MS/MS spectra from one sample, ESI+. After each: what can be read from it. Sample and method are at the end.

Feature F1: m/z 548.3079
84.0435 21 C4H6NO+
86.0958 80 C5H12N+
120.0807 20 C8H10N+
136.0737 71
143.1169 100
173.1251 17
183.1122 18 C9H15N2O2+
198.1206 29
200.1376 25
201.1236 16 C9H17N2O3+
213.1648 17
226.1185 42 C10H16N3O3+
229.1214 17 C15H17O2+
244.0963 20 C14H14NO3+
249.1600 42 C14H21N2O2+
253.1593 18 C18H21O+
266.8913 15
339.2053 16 C19H25N5O+•
355.1605 76 C15H23N4O6+
356.1585 16 C16H24N2O7+•
358.1348 18 C13H20N5O7+
358.1907 21
375.2326 20
386.0076 18
435.2673 70
454.2298 93 C20H32N5O7+ (C7H10 lost)
502.2924 18
539.3141 16
Call: Best ion formula, uncertain: C27H42N5O7+. Estimated probability 0.61. Retention 3.1 min.

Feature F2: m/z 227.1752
81.0740 11
84.9594 12
86.0968 85 C5H12N+
87.0999 12
96.0782 5
98.0958 27 C6H12N+
104.0651 4
112.0958 3
113.1105 6
114.0901 26
114.9663 5
121.0878 7
124.0712 6
128.0510 5
133.0753 6
140.9196 5
153.1123 5
154.1584 100 C10H20N+ (C2H3NO2 lost)
155.1607 9
163.0412 5
165.1056 5
177.9379 5
183.0970 5
183.1589 4
198.1535 7
199.1849 6
200.1755 4
227.1772 18 C12H23N2O2+ (precursor)
Call: Ion C12H23N2O2+, likely [M+H]+ of C12H22N2O2; structure open. Likely class: Carboxylic acids and derivatives. Estimated probability 0.74. Retention 3.2 min.
Chance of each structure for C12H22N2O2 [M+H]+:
Cyclo(L-leucyl-leucyl), CC(C)CC1NC(=O)C(CC(C)C)NC1=O 0.08
Cyclo-(Leu-Ile), CCC(C)C1N=C(O)C(CC(C)C)N=C1O 0.06
cyclo(L-isoleucyl-isoleucyl), CCC(C)C1NC(=O)C(C(C)CC)NC1=O 0.03
none of these 0.83

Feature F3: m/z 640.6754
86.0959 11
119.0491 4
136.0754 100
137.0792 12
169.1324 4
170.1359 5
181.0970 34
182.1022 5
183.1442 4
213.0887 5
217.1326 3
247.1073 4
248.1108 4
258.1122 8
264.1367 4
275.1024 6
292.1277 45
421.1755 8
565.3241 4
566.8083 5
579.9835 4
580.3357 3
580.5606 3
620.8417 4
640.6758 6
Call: Small ions: 136.0754 C8H10NO+, 86.0959 C5H12N+. Retention 3.4 min.

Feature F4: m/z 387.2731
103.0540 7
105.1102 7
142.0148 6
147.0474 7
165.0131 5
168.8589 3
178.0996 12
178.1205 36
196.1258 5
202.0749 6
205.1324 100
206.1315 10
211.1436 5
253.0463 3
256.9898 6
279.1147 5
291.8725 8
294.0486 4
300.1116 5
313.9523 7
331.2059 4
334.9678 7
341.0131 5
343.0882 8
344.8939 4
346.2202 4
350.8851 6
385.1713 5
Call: Ion formula C20H36N4NaO2+; adduct and structure open. This scan alone may not settle the call. Retention 3.4 min.

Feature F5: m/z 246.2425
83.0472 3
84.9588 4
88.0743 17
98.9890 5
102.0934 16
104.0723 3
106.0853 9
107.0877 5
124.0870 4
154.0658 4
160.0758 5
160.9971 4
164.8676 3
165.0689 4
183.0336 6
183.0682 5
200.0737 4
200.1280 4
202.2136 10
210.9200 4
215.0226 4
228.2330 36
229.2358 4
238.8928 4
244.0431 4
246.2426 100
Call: Ion formula C14H32NO2+; adduct and structure open. Retention 3.6 min.

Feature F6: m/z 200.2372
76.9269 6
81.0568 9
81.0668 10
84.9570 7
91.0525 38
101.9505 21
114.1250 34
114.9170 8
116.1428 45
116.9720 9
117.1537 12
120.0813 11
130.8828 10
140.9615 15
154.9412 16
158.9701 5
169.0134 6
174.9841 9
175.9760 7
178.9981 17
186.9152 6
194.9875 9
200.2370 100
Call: Best ion formula, uncertain: C13H30N+. Some main peaks are unassigned, so the spectrum may be mixed. Retention 3.8 min.

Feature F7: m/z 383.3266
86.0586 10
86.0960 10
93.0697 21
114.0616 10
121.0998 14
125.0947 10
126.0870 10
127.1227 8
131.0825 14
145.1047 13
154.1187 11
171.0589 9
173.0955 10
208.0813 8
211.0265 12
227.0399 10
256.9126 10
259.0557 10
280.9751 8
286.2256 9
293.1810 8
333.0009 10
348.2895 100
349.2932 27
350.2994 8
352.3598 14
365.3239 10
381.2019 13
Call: Best ion formula, uncertain: C22H43N2O3+. Retention 4.0 min.

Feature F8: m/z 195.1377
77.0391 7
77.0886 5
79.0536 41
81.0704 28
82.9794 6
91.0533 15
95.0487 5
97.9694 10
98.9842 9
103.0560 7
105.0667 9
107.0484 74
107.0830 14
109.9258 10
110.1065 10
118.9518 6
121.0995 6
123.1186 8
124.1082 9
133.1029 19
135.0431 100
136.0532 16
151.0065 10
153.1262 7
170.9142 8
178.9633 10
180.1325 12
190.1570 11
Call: Ion C12H19O2+, likely [M+H]+ of C12H18O2; structure open. Retention 4.1 min.

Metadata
Organism: Cutibacterium acnes
Acquired on: maXis
Study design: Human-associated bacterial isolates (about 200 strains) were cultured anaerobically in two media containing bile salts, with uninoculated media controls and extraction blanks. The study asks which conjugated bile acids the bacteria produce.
Strain: Propionibacterium acnes HL046PA2
Medium: fecal culture medium with bile salts
Material: bacterial culture
Extract: methanol
Method: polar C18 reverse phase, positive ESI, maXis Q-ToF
Time: 72 h anaerobic incubation
Project: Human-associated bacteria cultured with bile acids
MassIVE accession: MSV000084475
